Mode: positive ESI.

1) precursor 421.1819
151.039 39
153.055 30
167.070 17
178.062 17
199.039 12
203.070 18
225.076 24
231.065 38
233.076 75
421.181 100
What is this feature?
By mass alone: 167.070 C9H11O3+. tR 177 s.

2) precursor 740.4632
64.981 2
87.044 19 C4H7O2+
89.060 100 C4H9O2+ (*CCOCCO)
107.070 5 C4H11O3+ (*OCCOCCO)
133.086 65 C6H13O3+ (*CCOCCOCCO)
149.110 2
175.096 3
177.112 13 C8H17O4+ (*CCOCCOCCOCCO)
387.814 3
397.104 3
What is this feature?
[M+NH4]+ of C32H66O17, probably HO-PEG16-OH, OCCOCCOCCOCCOCCOCCOCCOCCOCCOCCOCCOCCOCCOCCOCCOCCO. Class: Organooxygen compounds. tR 178 s.
Possible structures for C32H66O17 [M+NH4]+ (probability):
- HO-PEG16-OH, OCCOCCOCCOCCOCCOCCOCCOCCOCCOCCOCCOCCOCCOCCOCCOCCO, p=0.84
- not listed, p=0.16

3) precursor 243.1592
71.049 100 C4H7O+
73.065 69 C4H9O+
81.070 35 C6H9+
93.070 45 C7H9+
95.086 26 C7H11+
97.065 70 C6H9O+
99.081 81 C6H11O+
137.133 27 C10H17+
165.128 35 C11H17O+
183.138 79 C11H19O2+
What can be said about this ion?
Likely formula C13H22O4 ([M+H]+, ion C13H23O4+). tR 179 s.

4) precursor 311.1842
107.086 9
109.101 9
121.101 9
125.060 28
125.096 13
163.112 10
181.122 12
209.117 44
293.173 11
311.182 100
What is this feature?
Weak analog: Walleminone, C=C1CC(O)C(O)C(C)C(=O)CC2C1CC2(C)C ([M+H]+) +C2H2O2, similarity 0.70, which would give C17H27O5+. Ranked ion formulas (unconfirmed): C17H27O5+ 0.83. Assuming C17H27O5+: peaks explained: 209.117 C12H17O3+, 181.122 C11H17O2+, 163.112 C11H15O+, 125.096 C8H13O+, 125.060 C7H9O2+, 121.101 C9H13+, 109.101 C8H13+, 107.086 C8H11+. Mass differences fit H2O to 293.173. tR 179 s.

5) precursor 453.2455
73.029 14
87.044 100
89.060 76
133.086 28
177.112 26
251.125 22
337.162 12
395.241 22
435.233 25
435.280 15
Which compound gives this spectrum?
Ranked ion formulas (unconfirmed): C22H38NaO8+ 0.58. Top candidate: [M+Na]+ of C22H38O8. Assuming C22H38NaO8+: main product ions: 395.241 C20H36NaO6+, 337.162 C16H26NaO6+, 251.125 C12H20NaO4+, 177.112 C8H17O4+, 133.086 C6H13O3+, 89.060 C4H9O2+, 87.044 C4H7O2+, 73.029 C3H5O2+. tR 180 s.

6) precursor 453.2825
73.029 3 C3H5O2+
87.044 29 C4H7O2+
89.060 20 C4H9O2+
102.068 4
133.086 13 C6H13O3+
251.124 4
395.242 4
435.226 9
435.281 4
453.285 100 C23H42NaO7+ precursor
Best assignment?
Tentative composition C23H42NaO7+. The call may need more than this one scan. tR 180 s.

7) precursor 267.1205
71.049 15 C4H7O+
85.065 20 C5H9O+
97.065 22 C6H9O+
111.080 15 C7H11O+
127.112 14 C8H15O+
151.112 17 C10H15O+
163.112 18 C11H15O+
181.122 80 C11H17O2+
249.185 22
267.121 100 C12H20NaO5+ precursor
Which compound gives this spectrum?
Likely formula C12H20O5 ([M+Na]+, ion C12H20NaO5+). This scan alone may not settle the call. tR 182 s.

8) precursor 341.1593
131.049 29 C9H7O+
137.060 26 C8H9O2+
141.054 11 C7H9O3+
163.075 20 C10H11O2+
169.050 100 C8H9O4+
170.057 72 C8H10O4+•
267.156 13
291.100 24
323.126 13
323.181 9
Annotation?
Tentative composition C17H25O7+. Another ion of the same compound would help confirm this. tR 184 s.

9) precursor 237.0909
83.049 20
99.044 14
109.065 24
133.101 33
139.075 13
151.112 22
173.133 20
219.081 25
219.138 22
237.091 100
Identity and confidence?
The ion is C16H13O2+. tR 185 s.

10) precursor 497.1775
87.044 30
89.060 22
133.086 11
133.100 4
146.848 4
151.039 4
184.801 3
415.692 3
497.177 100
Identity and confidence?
Ranked ion formulas (unconfirmed): C20H34O12P+ 0.44; C25H30NaO9+ 0.36. By mass alone: 133.086 C6H13O3+, 89.060 C4H9O2+, 87.044 C4H7O2+. Often a marker: 133.086 (polyethylene glycol unit), 89.060 (polyethylene glycol unit); isomers are possible. tR 185 s.

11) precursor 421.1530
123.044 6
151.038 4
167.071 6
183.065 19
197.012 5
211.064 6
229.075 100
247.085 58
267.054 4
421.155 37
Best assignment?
By mass alone: 167.071 C9H11O3+, 123.044 C7H7O2+. tR 185 s.

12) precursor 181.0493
65.039 8 C5H5+
85.029 6 C4H5O2+
95.049 10 C6H7O+
97.065 5 C6H9O+
110.036 5 C6H6O2+•
121.065 5
121.101 5
163.075 14
171.065 19
181.049 100 C9H9O4+ precursor
Identity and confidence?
The ion is C9H9O4+. tR 186 s.

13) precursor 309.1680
99.044 17 C5H7O2+
121.101 11 C9H13+
123.080 12 C8H11O+
125.060 9 C7H9O2+
125.096 15 C8H13O+
163.111 10 C11H15O+
205.122 10 C13H17O2+
291.158 12
291.195 11
309.168 100 C15H26NaO5+ precursor
What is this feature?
Tentative composition C15H26NaO5+. tR 187 s.

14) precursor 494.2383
85.028 9 C4H5O2+
99.080 19 C6H11O+
199.075 6 C13H11O2+
211.076 15 C14H11O2+
223.075 20 C15H11O2+
237.091 27 C16H13O2+
251.107 14 C17H15O2+
261.127 12 C19H17O+
279.138 92
297.149 100 C19H21O3+
What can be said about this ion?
[M+NH4]+ of C25H32O9; a weak lead is OCC1OC(OC2CCc3ccc(O)c(c3)-c3cc(ccc3O)CCC(O)C2)C(O)C(O)C1O or something close to it. tR 187 s.
Possible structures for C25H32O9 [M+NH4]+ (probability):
- OCC1OC(OC2CCc3ccc(O)c(c3)-c3cc(ccc3O)CCC(O)C2)C(O)C(O)C1O, p=0.26
- not listed, p=0.74

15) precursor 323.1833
109.065 4 C7H9O+
111.081 8 C7H11O+
125.096 4 C8H13O+
135.080 4 C9H11O+
153.091 7 C9H13O2+
207.099 36 C10H16NaO3+
265.141 8 C13H22NaO4+
279.157 4 C14H24NaO4+
305.174 6
323.183 100 C16H28NaO5+ precursor
What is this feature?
Tentative composition C16H28NaO5+. Another ion of the same compound would help confirm this. tR 189 s.

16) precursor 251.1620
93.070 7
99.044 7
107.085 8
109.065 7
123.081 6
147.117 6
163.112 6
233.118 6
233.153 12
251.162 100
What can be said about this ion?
By mass alone: 99.044 C5H7O2+. tR 190 s.

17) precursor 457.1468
89.060 7 C4H9O2+
95.049 6 C6H7O+
113.096 19 C7H13O+
125.060 6 C7H9O2+
133.101 7 C10H13+
217.047 8 C10H10NaO4+
230.055 19 C11H11NaO4+•
232.071 100 C11H13NaO4+•
369.663 7
457.145 79 C22H26NaO9+ precursor
Identity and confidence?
Likely formula C22H26O9 ([M+Na]+, ion C22H26NaO9+). tR 191 s.
Possible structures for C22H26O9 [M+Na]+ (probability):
- COc1cc(C(=O)C(CO)Oc2c(OC)cc(C=CCO)cc2OC)cc(OC)c1O (in silico), p=0.12
- COc1cc(C(O)C(CO)Oc2c(OC)cc(C=CCO)cc2OC)cc2c1OCO2 (in silico), p=0.05
- not listed, p=0.83

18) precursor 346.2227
59.050 59 C3H7O+
71.049 36 C4H7O+
81.070 15 C6H9+
85.065 18 C5H9O+
95.085 17 C7H11+
97.101 30 C7H13+
107.085 74 C8H11+
125.060 22 C7H9O2+
125.096 100 C8H13O+
143.107 77 C8H15O2+
What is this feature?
Likely formula C17H28O6 ([M+NH4]+, ion C17H32NO6+). tR 192 s.

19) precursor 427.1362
71.049 3 C4H7O+
95.049 3 C6H7O+
99.044 3 C5H7O2+
101.060 3 C5H9O2+
107.085 5 C8H11+
125.096 5 C8H13O+
230.055 27 C11H11NaO4+•
232.071 17 C11H13NaO4+•
267.157 3
427.136 100 C21H24NaO8+ precursor
What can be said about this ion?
Tentative composition C21H24NaO8+. tR 193 s.
Possible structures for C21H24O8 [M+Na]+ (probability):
- armaosigenin, COc1cc(C(O)C(CO)Oc2c(OC)cc(C=CC=O)cc2OC)ccc1O, p=0.10
- COc1cc(C(O)C(CO)Oc2c(OC)cc(C#CCO)cc2OC)ccc1O (in silico), p=0.03
- not listed, p=0.87

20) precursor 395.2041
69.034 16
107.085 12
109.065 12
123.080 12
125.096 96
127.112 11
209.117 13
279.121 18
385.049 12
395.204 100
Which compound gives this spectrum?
Ranked ion formulas (unconfirmed): C19H32NaO7+ 0.19. By mass alone: 127.112 C8H15O+, 125.096 C8H13O+, 123.080 C8H11O+, 109.065 C7H9O+, 107.085 C8H11+, 69.034 C4H5O+. tR 193 s.

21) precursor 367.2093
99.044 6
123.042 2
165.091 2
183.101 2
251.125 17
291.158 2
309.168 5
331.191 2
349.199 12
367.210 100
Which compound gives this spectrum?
Reads as magnesium adduct ion (MgC16H36O5Cl+). tR 193 s.

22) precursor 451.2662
111.081 3 C7H11O+
123.080 3 C8H11O+
235.095 4 C11H16NaO4+
251.125 4 C12H20NaO4+
335.147 12 C16H24NaO6+
335.182 3
393.186 5
393.227 5
433.257 5 C23H38NaO6+
451.268 100 C23H40NaO7+ precursor
Which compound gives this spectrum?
Tentative composition C23H40NaO7+. tR 196 s.

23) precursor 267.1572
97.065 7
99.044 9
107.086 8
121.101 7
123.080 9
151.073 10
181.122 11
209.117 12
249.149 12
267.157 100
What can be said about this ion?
By mass alone: 123.080 C8H11O+, 121.101 C9H13+, 99.044 C5H7O2+, 97.065 C6H9O+. tR 198 s.

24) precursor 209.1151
55.018 30 C3H3O+
93.070 29 C7H9+
99.044 30 C5H7O2+
121.065 42 C8H9O+
123.080 43 C8H11O+
133.101 30 C10H13+
149.060 59
151.112 43 C10H15O+
177.055 46
209.116 100 C10H18NaO3+ precursor
Identity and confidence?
Tentative composition C10H18NaO3+. The call may need more than this one scan. tR 200 s.

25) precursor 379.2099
99.044 7 C5H7O2+
107.085 7 C8H11+
123.080 8 C8H11O+
125.060 8 C7H9O2+
125.097 8 C8H13O+
127.112 7 C8H15O+
149.096 7 C10H13O+
183.138 13 C11H19O2+
209.117 42 C12H17O3+
379.210 100 C19H32NaO6+ precursor
What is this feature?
Tentative composition C19H32NaO6+. This scan alone may not settle the call. tR 201 s.

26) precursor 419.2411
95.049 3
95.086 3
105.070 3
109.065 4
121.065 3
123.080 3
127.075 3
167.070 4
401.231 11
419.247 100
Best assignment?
Mass differences fit H2O to 401.231. By mass alone: 167.070 C9H11O3+, 127.075 C7H11O2+, 123.080 C8H11O+, 121.065 C8H9O+, 109.065 C7H9O+, 105.070 C8H9+, 95.086 C7H11+, 95.049 C6H7O+. tR 201 s.

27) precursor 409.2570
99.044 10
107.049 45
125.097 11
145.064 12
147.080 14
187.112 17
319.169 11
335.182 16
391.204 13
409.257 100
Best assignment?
By mass alone: 125.097 C8H13O+, 107.049 C7H7O+, 99.044 C5H7O2+. tR 202 s.

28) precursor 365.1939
99.044 5 C5H7O2+
123.042 6 C5H8NaO2+
149.057 5 C7H10NaO2+
166.060 6
249.110 66 C12H18NaO4+
251.126 5 C12H20NaO4+
291.121 7 C14H20NaO5+
307.152 19 C15H24NaO5+
347.183 6 C18H28NaO5+
365.193 100 C18H30NaO6+ precursor
Which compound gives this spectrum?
Likely formula C18H30O6 ([M+Na]+, ion C18H30NaO6+). This scan alone may not settle the call. tR 203 s.

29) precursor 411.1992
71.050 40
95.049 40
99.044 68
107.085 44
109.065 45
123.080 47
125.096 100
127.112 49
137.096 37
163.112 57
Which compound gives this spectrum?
Ranked ion formulas (unconfirmed): C19H32NaO8+ 0.15. By mass alone: 163.112 C11H15O+, 137.096 C9H13O+, 127.112 C8H15O+, 125.096 C8H13O+, 123.080 C8H11O+, 109.065 C7H9O+, 107.085 C8H11+, 99.044 C5H7O2+, 95.049 C6H7O+, 71.050 C4H7O+. tR 204 s.

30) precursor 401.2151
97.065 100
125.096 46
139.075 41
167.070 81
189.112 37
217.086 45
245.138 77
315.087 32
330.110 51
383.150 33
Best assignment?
By mass alone: 167.070 C9H11O3+, 125.096 C8H13O+, 97.065 C6H9O+. tR 204 s.

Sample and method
Source: Homo sapiens
Mass spectrometer: Q Exactive
Preparation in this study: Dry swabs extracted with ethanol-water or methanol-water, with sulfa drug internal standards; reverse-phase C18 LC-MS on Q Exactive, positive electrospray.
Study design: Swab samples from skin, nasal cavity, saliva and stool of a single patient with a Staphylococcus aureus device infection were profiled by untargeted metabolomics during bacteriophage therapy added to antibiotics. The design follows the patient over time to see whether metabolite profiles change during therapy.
Material: nasal cavity swab
Treatment: bacteriophage therapy with antibiotics
Time: day 19
Clinical group: Staphylococcus aureus device infection
Method: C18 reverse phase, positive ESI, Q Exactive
Extract: ethanol-water (1:1)
Project: Bacteriophage
